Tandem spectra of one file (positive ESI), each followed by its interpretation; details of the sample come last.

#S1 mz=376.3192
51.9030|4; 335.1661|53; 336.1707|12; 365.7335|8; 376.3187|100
The ion is C22H43NNaO2+. This ion alone may not settle the call. Retention time: 476 s.

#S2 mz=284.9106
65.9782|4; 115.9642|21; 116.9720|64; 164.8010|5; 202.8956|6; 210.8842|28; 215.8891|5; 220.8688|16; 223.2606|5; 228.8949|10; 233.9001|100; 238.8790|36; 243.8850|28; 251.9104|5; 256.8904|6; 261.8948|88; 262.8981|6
Reads as inorganic or metal-containing ion. (p = 0.80). Retention time: 481 s.

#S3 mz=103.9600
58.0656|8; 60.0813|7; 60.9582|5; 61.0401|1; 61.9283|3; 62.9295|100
Reads as inorganic or metal-containing ion. (p = 0.80). Retention time: 475 s.

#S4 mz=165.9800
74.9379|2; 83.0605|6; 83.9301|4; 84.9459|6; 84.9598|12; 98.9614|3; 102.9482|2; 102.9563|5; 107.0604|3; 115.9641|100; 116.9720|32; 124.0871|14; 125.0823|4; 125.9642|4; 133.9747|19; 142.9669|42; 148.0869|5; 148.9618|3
Reads as inorganic or metal-containing ion. (p = 0.80). Retention time: 480 s.

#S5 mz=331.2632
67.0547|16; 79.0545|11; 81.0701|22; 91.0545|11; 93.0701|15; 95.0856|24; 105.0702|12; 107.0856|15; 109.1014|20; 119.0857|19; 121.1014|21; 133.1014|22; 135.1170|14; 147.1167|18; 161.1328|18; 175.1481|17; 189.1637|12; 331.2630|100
Tentatively the lipid FA 22:4;O (C22H36O3, [M+H-H2O]+). (p = 0.84). Retention time: 476 s.
Assigned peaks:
- 67.0547: C5H7+
- 79.0545: C6H7+
- 81.0701: C6H9+
- 91.0545: C7H7+
- 93.0701: C7H9+
- 95.0856: C7H11+
- 105.0702: C8H9+
- 107.0856: C8H11+
- 109.1014: C8H13+
- 119.0857: C9H11+
- 121.1014: C9H13+
- 133.1014: C10H13+
- 135.1170: C10H15+
- 147.1167: C11H15+
- 161.1328: C12H17+
- 175.1481: C13H19+
- 189.1637: C14H21+
- 331.2630: precursor

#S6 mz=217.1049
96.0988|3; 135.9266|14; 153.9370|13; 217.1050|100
Reads as inorganic or metal-containing ion. This scan alone may not settle the call. (p = 0.78). Retention time: 479 s.

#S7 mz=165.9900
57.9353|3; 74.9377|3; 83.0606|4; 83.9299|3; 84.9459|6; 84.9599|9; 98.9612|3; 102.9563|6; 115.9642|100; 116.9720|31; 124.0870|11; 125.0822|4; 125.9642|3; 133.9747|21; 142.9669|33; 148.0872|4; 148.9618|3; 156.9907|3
Reads as inorganic or metal-containing ion. (p = 0.80). Retention time: 475 s.

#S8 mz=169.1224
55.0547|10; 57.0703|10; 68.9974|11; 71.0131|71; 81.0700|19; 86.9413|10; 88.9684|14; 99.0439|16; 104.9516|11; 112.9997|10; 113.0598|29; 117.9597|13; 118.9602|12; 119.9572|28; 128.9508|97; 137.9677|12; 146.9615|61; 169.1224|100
C10H17O2+; most likely C10H16O2 as [M+H]+. No structure assigned. Some main peaks are unassigned, so the spectrum may be mixed. Retention time: 482 s.

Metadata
Sample origin: Mus musculus
MS platform: Q Exactive
Preparation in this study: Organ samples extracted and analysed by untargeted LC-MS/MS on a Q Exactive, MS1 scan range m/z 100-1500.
Sex: female
Data set: ABX 3D Mouse Plates 22-28
